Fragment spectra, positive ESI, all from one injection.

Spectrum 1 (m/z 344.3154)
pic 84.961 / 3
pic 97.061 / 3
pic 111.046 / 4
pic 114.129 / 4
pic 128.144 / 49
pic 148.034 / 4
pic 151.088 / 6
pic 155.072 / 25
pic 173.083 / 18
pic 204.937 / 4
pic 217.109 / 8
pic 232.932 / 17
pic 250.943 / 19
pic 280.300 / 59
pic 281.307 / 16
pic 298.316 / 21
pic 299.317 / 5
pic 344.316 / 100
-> Fragment formulas: 280.300 C19H38N+, 128.144 C8H18N+. Tentatively CCCCCCCCCCCCCCCCNC(C(=O)O)C(C)O or a related isomer (C20H41NO3, [M+H]+). RT 5.1 min.
Structure candidates for C20H41NO3 [M+H]+, most likely first: CCCCCCCCCCCCCCCCNC(C(=O)O)C(C)O: 60%; CCCCCCCCCCCCCCCCCNC(CO)C(=O)O: 18%; not listed: 22%

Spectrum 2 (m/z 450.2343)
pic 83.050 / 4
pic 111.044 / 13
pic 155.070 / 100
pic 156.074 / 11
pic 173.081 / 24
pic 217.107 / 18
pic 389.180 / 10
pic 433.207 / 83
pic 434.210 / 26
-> Likely 1,4,7,14,17,20-hexaoxacyclohexacosane-8,13,21,26-tetrone, O=C1CCCCC(=O)OCCOCCOC(=O)CCCCC(=O)OCCOCCO1 (C20H32O10, [M+NH4]+). RT 5.2 min.
Structure candidates for C20H32O10 [M+NH4]+, most likely first: 1,4,7,14,17,20-hexaoxacyclohexacosane-8,13,21,26-tetrone, O=C1CCCCC(=O)OCCOCCOC(=O)CCCCC(=O)OCCOCCO1: 74%; not listed: 26%

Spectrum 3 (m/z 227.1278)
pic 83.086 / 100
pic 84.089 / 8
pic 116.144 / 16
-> Tentatively 1,6-Bis(acryloyloxy)hexane, C=CC(=O)OCCCCCCOC(=O)C=C (C12H18O4, [M+H]+). RT 5.2 min.
Structure candidates for C12H18O4 [M+H]+, most likely first: 1,6-Bis(acryloyloxy)hexane, C=CC(=O)OCCCCCCOC(=O)C=C: 62%; not listed: 38%

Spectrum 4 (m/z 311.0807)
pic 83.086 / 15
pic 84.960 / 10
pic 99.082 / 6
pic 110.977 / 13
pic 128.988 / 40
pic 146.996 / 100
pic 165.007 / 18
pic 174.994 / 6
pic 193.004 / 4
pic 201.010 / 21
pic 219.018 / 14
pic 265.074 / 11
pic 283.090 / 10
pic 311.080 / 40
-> Candidate ion formulas, none certain: C11H21O6P2+ 0.15; C12H15N4O4S+ 0.08. Neutral losses: CH2O2 to 265.074. By mass alone: 99.082 C6H11O+, 83.086 C6H11+. RT 5.3 min.

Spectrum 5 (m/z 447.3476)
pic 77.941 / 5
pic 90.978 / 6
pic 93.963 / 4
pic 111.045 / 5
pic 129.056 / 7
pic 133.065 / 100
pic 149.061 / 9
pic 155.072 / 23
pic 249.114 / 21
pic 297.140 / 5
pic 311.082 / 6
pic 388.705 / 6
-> Composition C28H47O4+; not identified further. This scan alone may not settle the call. RT 5.3 min.

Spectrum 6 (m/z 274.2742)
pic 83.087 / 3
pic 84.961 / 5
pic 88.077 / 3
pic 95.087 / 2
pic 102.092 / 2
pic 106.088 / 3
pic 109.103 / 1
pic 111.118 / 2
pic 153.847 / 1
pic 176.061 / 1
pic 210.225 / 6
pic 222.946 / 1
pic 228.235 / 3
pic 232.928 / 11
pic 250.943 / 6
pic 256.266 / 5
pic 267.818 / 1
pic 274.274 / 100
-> Composition C16H36NO2+; not identified further. This scan alone may not settle the call. RT 5.3 min.

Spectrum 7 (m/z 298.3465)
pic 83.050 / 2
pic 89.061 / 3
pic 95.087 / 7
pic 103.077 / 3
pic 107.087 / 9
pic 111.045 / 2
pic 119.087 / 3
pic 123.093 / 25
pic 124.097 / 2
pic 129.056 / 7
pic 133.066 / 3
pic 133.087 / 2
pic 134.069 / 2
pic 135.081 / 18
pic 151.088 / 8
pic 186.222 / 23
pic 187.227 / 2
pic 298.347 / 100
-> Tentative composition C20H44N+. RT 5.3 min.

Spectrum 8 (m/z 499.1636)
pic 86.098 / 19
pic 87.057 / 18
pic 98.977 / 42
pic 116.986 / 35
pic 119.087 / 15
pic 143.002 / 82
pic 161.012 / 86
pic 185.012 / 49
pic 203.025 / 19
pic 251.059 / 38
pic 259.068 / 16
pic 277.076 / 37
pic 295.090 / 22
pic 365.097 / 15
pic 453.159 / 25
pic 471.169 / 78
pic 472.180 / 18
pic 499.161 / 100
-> Neutral losses: CO to 471.169, CH2O2 to 453.159. By mass alone: 119.087 C9H11+, 87.057 C3H7N2O+, 86.098 C5H12N+. Often a marker: 86.098 (leucine or isoleucine immonium); isomers are possible. RT 5.4 min.

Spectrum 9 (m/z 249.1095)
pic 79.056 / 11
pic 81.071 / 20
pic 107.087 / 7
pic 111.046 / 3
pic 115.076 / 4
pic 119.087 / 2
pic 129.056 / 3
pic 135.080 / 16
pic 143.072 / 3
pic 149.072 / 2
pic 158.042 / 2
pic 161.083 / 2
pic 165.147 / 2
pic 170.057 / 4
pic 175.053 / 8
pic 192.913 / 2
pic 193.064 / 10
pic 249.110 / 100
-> Tentative composition C12H18NaO4+. This scan alone may not settle the call. RT 5.4 min.
Structure candidates for C12H18O4 [M+Na]+, most likely first: CCCCOC(=O)C1=CC(=O)CC(C)(C)O1: 18%; not listed: 82%

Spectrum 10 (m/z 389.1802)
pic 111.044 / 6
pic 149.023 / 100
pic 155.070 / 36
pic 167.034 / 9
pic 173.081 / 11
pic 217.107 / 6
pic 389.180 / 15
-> Tentatively 1,4,7,14,17-pentaoxacyclotricosane-8,13,18,23-tetrone, O=C1CCCCC(=O)OCCOC(=O)CCCCC(=O)OCCOCCO1 (C18H28O9, [M+H]+). RT 5.4 min.
Structure candidates for C18H28O9 [M+H]+, most likely first: 1,4,7,14,17-pentaoxacyclotricosane-8,13,18,23-tetrone, O=C1CCCCC(=O)OCCOC(=O)CCCCC(=O)OCCOCCO1: 62%; not listed: 38%

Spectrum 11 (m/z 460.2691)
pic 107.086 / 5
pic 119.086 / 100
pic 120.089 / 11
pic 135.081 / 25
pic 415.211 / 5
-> Tentative composition C26H38NO6+. This scan alone may not settle the call. RT 5.4 min.

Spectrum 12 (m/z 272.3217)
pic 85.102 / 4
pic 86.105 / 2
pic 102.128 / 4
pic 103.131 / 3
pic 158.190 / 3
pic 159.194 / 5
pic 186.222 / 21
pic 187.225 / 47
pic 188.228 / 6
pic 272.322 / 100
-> Unassigned. RT 5.5 min.

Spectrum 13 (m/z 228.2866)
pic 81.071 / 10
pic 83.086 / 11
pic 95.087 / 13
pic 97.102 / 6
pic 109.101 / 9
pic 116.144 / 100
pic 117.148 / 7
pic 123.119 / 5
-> Unassigned. RT 5.6 min.

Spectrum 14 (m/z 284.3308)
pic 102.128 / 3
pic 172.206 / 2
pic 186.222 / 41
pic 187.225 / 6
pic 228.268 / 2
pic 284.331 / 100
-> Tentative composition C19H42N+. RT 5.6 min.

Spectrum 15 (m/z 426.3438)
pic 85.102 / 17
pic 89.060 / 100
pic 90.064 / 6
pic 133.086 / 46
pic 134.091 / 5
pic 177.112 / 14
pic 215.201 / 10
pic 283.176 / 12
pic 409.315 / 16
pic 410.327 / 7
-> Main product ions: 409.315 C21H45O7+, 133.086 C6H13O3+, 89.060 C4H9O2+, 85.102 C6H13+. Tentatively CCCCCCCCCOCCOCCOCCOCCOCCOCCO (C21H44O7, [M+NH4]+). RT 5.7 min.
Structure candidates for C21H44O7 [M+NH4]+, most likely first: CCCCCCCCCOCCOCCOCCOCCOCCOCCO: 65%; not listed: 35%

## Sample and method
Sample origin: Homo sapiens
MS platform: Q Exactive
Preparation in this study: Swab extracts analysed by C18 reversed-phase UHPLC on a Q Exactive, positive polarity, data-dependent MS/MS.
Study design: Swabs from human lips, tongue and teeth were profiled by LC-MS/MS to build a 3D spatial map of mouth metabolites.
Method: C18 RP-UHPLC, Q Exactive, positive mode
Material: mouth swab
Dataset: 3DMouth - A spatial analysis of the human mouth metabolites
